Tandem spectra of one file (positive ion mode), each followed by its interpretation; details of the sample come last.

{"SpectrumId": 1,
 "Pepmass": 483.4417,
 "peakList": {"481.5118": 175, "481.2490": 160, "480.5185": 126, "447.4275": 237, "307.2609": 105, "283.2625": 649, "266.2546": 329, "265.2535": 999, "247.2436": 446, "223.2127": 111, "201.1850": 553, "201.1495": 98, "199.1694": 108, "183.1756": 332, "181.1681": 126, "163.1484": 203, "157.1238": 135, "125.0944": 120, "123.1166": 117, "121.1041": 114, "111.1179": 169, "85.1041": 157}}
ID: The ion is C30H59O4+. RT 9.6 min.

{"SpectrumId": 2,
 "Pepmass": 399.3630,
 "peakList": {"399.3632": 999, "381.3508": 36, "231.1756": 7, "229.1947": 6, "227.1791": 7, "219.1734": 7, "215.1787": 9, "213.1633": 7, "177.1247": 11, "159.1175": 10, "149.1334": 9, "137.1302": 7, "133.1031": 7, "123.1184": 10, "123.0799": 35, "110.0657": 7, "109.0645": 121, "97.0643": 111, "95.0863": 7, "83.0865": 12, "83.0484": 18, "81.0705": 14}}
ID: Tentatively campest-4-en-3-one, CC(C)C(C)CCC(C)C1CCC2C3CCC4=CC(=O)CCC4(C)C3CCC12C (C28H46O, [M+H]+). Likely class: Steroids and steroid derivatives. Confidence 0.67. RT 9.6 min.
Ranked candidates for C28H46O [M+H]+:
- campest-4-en-3-one, CC(C)C(C)CCC(C)C1CCC2C3CCC4=CC(=O)CCC4(C)C3CCC12C: 67%
- CCC(C)CCCC(C)C1CCC2C3CCC4=CC(=O)CCC4(C)C3CCC12C: 3%
- something else: 30%
Fragment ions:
- 81.0705: C6H9+
- 83.0484: C5H7O+
- 83.0865: C6H11+
- 95.0863: C7H11+
- 97.0643: C6H9O+
- 109.0645: C7H9O+
- 123.0799: C8H11O+
- 149.1334: C11H17+
- 159.1175: C12H15+
- 213.1633: C16H21+
- 227.1791: C17H23+
- 229.1947: C17H25+
- 231.1756: C16H23O+
- 381.3508: C28H45+ loss of H2O
- 399.3632: precursor

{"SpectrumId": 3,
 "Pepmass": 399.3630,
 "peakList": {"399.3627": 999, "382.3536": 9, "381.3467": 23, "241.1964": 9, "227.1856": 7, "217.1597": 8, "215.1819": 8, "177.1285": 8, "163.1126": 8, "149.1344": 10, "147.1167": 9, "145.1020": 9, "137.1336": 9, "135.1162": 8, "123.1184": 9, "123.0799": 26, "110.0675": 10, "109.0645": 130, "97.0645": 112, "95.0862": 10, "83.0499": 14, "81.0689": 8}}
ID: Tentatively campest-4-en-3-one, CC(C)C(C)CCC(C)C1CCC2C3CCC4=CC(=O)CCC4(C)C3CCC12C (C28H46O, [M+H]+). Confidence 0.68. RT 9.6 min.
Ranked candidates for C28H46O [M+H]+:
- campest-4-en-3-one, CC(C)C(C)CCC(C)C1CCC2C3CCC4=CC(=O)CCC4(C)C3CCC12C: 68%
- CCC(C)CCCC(C)C1CCC2C3CCC4=CC(=O)CCC4(C)C3CCC12C: 3%
- something else: 29%
Fragment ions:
- 83.0499: C5H7O+
- 95.0862: C7H11+
- 97.0645: C6H9O+
- 109.0645: C7H9O+
- 123.0799: C8H11O+
- 135.1162: C10H15+
- 137.1336: C10H17+
- 145.1020: C11H13+
- 147.1167: C11H15+
- 163.1126: C11H15O+
- 177.1285: C12H17O+
- 217.1597: C15H21O+
- 241.1964: C18H25+
- 399.3627: precursor

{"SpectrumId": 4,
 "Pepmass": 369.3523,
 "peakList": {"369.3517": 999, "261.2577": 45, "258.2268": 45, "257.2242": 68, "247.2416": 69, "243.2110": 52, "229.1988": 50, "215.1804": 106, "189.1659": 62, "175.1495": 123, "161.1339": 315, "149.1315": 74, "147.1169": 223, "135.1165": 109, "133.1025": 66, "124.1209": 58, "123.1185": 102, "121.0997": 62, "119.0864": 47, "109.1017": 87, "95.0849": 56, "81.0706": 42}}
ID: The ion is C27H45+. A better scan would help confirm this. RT 9.6 min.

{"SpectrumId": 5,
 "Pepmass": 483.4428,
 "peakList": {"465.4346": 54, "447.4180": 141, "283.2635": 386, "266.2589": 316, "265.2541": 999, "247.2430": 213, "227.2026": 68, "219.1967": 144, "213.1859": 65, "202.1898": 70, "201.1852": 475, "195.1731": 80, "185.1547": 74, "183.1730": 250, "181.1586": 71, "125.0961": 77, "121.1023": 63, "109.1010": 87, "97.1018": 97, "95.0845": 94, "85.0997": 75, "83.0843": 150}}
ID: The ion is C30H59O4+. RT 9.6 min.

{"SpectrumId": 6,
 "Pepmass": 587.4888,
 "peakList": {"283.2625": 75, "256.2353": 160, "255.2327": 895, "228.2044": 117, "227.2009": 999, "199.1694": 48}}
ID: Tentative composition C34H67O7+. Confidence 0.90. RT 9.7 min.
Fragment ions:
- 199.1694: C12H23O2+
- 227.2009: C14H27O2+
- 255.2327: C16H31O2+

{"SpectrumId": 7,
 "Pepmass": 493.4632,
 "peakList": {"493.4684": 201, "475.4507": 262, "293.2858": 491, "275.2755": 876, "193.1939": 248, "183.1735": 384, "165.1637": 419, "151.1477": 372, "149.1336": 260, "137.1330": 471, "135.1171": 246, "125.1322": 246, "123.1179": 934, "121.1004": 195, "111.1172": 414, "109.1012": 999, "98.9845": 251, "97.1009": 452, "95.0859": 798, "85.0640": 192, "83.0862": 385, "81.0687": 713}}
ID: Fragments with one fitting formula: 165.1637 C12H21+, 137.1330 C10H17+, 135.1171 C10H15+, 125.1322 C9H17+, 111.1172 C8H15+, 109.1012 C8H13+, 97.1009 C7H13+, 95.0859 C7H11+, 83.0862 C6H11+. Formula: undetermined. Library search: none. RT 9.7 min.

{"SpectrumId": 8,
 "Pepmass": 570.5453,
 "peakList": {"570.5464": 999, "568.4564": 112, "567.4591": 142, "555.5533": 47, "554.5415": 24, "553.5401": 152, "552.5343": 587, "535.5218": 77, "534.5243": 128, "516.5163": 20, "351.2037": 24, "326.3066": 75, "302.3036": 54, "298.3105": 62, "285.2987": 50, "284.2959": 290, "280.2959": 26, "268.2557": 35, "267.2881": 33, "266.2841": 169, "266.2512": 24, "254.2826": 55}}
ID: Ion C35H72NO4+, likely [M+H]+ of C35H71NO4; structure open. A better scan would help confirm this. Confidence 0.92. RT 9.7 min.
Fragment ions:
- 266.2841: C18H36N+
- 284.2959: C18H38NO+
- 298.3105: C19H40NO+
- 326.3066: C20H40NO2+
- 534.5243: C35H68NO2+ loss of 2 H2O
- 552.5343: C35H70NO3+ loss of H2O
- 570.5464: precursor

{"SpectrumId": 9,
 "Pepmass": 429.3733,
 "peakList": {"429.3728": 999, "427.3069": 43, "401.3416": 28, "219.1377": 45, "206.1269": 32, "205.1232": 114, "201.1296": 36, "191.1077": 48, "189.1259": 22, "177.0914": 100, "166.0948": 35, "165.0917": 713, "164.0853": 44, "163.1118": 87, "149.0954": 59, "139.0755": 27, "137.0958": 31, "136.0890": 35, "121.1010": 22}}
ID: Ion C29H49O2+, likely [M+H]+ of C29H48O2; structure open. Confidence 0.73. RT 9.7 min.
Ranked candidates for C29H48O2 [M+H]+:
- C=C(C)CCCC(C)CCCC(C)CCCC1(C)CCc2c(C)c(O)c(C)c(C)c2O1: 30%
- C=C(C)C(CCC(C)CCCC(C)C)CCC1(C)CCc2c(C)c(O)c(C)c(C)c2O1: 3%
- something else: 67%
Fragment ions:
- 137.0958: C9H13O+
- 149.0954: C10H13O+
- 163.1118: C11H15O+
- 165.0917: C10H13O2+
- 177.0914: C11H13O2+
- 191.1077: C12H15O2+
- 205.1232: C13H17O2+
- 219.1377: C14H19O2+
- 429.3728: precursor

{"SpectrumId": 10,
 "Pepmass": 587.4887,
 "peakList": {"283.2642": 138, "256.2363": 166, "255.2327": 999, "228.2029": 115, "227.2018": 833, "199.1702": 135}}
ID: Tentative composition C34H67O7+. Confidence 0.90. RT 9.7 min.
Fragment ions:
- 199.1702: C12H23O2+
- 227.2018: C14H27O2+
- 255.2327: C16H31O2+
- 283.2642: C18H35O2+

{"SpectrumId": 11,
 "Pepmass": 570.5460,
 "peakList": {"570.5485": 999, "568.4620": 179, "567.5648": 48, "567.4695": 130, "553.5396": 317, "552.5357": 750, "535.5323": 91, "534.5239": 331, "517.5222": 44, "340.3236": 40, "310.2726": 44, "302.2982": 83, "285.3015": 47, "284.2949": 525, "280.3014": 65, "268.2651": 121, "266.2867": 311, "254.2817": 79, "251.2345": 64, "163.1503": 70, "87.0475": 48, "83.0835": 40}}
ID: Tentatively the lipid Cer 35:0;O3 (C35H71NO4, [M+H]+). Confidence 0.51. RT 9.7 min.
Fragment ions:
- 284.2949: C18H38NO+
- 302.2982: C22H38+•
- 534.5239: C35H68NO2+ loss of 2 H2O
- 552.5357: C35H70NO3+ loss of H2O
- 570.5485: precursor

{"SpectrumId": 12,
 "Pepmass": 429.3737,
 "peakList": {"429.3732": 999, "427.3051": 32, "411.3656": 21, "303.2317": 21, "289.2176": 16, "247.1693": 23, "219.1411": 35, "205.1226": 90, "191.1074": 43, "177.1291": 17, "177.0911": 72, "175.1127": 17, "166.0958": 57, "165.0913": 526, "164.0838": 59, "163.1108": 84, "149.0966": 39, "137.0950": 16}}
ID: Ion C29H49O2+, likely [M+H]+ of C29H48O2; structure open. Likely class: Prenol lipids. Confidence 0.73. RT 9.7 min.
Ranked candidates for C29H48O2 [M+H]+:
- C=C(C)CCCC(C)CCCC(C)CCCC1(C)CCc2c(C)c(O)c(C)c(C)c2O1: 30%
- C=C(C)C(CCC(C)CCCC(C)C)CCC1(C)CCc2c(C)c(O)c(C)c(C)c2O1: 3%
- something else: 67%
Fragment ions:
- 149.0966: C10H13O+
- 164.0838: C10H12O2+•
- 165.0913: C10H13O2+
- 177.0911: C11H13O2+
- 191.1074: C12H15O2+
- 205.1226: C13H17O2+
- 247.1693: C16H23O2+
- 429.3732: precursor

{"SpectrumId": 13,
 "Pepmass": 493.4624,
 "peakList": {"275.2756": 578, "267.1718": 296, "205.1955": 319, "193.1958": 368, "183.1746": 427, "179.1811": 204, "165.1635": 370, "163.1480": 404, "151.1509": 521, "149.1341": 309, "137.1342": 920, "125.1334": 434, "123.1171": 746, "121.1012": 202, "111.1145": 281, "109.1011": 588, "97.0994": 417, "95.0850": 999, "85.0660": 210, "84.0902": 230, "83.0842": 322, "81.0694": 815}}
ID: Tentative composition C32H61O3+. RT 9.7 min.

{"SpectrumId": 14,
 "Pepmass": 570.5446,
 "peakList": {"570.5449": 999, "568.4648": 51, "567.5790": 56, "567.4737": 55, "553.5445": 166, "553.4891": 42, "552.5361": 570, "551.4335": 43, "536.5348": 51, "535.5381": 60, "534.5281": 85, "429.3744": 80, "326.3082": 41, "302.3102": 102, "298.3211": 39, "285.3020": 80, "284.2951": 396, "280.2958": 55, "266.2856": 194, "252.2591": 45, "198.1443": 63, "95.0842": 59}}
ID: Ion C35H72NO4+, likely [M+H]+ of C35H71NO4; structure open. A better scan would help confirm this. Confidence 0.76. RT 9.7 min.
Fragment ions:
- 266.2856: C18H36N+
- 284.2951: C18H38NO+
- 552.5361: C35H70NO3+ loss of H2O
- 570.5449: precursor

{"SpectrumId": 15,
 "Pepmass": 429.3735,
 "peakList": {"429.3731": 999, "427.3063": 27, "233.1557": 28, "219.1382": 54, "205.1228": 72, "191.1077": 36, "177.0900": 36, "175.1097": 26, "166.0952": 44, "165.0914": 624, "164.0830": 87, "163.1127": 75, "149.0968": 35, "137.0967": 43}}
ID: Ion C29H49O2+, likely [M+H]+ of C29H48O2; structure open. Confidence 0.73. RT 9.7 min.
Ranked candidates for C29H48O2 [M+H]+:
- C=C(C)CCCC(C)CCCC(C)CCCC1(C)CCc2c(C)c(O)c(C)c(C)c2O1: 30%
- C=C(C)C(CCC(C)CCCC(C)C)CCC1(C)CCc2c(C)c(O)c(C)c(C)c2O1: 3%
- something else: 67%
Fragment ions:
- 137.0967: C9H13O+
- 149.0968: C10H13O+
- 163.1127: C11H15O+
- 164.0830: C10H12O2+•
- 165.0914: C10H13O2+
- 191.1077: C12H15O2+
- 205.1228: C13H17O2+
- 219.1382: C14H19O2+
- 429.3731: precursor

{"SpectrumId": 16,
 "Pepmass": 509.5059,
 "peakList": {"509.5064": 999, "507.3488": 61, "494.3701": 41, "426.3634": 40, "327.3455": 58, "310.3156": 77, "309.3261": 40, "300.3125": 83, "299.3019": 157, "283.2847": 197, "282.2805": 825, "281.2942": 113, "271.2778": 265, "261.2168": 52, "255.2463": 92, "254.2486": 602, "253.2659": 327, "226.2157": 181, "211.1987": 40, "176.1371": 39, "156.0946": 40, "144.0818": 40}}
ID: Tentative composition C32H65N2O2+. A better scan would help confirm this. Confidence 0.77. RT 9.7 min.
Ranked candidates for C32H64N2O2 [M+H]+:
- N-[2-(tetradecanoylamino)ethyl]hexadecanamide, CCCCCCCCCCCCCCCC(=O)NCCNC(=O)CCCCCCCCCCCCC: 9%
- N-[4-(tetradecanoylamino)butyl]tetradecanamide, CCCCCCCCCCCCCC(=O)NCCCCNC(=O)CCCCCCCCCCCCC: 3%
- something else: 88%
Fragment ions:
- 254.2486: C16H32NO+
- 282.2805: C18H36NO+
- 309.3261: C20H41N2+
- 509.5064: precursor

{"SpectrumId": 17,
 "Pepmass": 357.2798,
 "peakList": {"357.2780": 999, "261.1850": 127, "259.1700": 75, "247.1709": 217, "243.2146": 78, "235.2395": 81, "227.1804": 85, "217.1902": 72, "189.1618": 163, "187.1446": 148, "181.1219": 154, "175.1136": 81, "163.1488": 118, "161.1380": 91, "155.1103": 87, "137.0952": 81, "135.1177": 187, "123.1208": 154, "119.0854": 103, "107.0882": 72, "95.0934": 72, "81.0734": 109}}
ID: Tentative composition C24H37O2+. RT 9.7 min.

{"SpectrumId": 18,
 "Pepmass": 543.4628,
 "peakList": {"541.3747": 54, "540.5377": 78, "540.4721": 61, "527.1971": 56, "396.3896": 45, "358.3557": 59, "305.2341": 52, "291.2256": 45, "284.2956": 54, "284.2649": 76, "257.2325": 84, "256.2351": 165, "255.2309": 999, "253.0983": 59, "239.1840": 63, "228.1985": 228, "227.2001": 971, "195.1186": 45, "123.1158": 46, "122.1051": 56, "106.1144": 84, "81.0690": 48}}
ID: Tentative composition C32H63O6+. A better scan would help confirm this. RT 9.7 min.

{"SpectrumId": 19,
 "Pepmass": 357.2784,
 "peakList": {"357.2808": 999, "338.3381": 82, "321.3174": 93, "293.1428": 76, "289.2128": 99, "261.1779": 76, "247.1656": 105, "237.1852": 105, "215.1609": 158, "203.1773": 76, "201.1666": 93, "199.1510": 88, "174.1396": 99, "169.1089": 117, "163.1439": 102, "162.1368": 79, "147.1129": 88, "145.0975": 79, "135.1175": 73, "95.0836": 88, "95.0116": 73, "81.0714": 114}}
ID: Tentative composition C24H37O2+. A better scan would help confirm this. RT 9.7 min.

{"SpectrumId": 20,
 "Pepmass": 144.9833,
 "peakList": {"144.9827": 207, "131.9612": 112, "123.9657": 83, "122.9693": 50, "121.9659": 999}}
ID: Reads as inorganic or metal-containing ion. Confidence 0.80. RT 9.8 min.

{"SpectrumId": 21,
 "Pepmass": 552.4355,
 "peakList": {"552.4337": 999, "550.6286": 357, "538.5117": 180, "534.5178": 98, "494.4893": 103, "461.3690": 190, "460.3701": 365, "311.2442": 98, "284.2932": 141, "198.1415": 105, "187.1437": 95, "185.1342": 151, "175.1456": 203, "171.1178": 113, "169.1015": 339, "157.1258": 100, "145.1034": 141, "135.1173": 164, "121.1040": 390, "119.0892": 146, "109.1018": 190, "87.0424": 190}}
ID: Fragments with one fitting formula: 169.1015 C13H13+, 135.1173 C10H15+, 109.1018 C8H13+. Formula: undetermined. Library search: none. RT 9.8 min.

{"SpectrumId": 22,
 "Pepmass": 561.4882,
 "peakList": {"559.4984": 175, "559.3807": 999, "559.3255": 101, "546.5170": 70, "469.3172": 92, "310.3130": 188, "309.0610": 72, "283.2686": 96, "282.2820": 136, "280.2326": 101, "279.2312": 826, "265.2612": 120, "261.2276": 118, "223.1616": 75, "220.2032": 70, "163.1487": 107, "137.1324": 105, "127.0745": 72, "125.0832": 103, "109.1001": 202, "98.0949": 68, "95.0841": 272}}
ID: Tentative composition C36H65O4+. RT 9.8 min.

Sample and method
Source: Homo sapiens
Mass spectrometer: maXis
Study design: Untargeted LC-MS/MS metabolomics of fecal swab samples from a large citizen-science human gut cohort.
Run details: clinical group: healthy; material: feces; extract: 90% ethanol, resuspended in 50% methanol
Study: AmericanGut3K dataset
Keywords: Fecal
Repository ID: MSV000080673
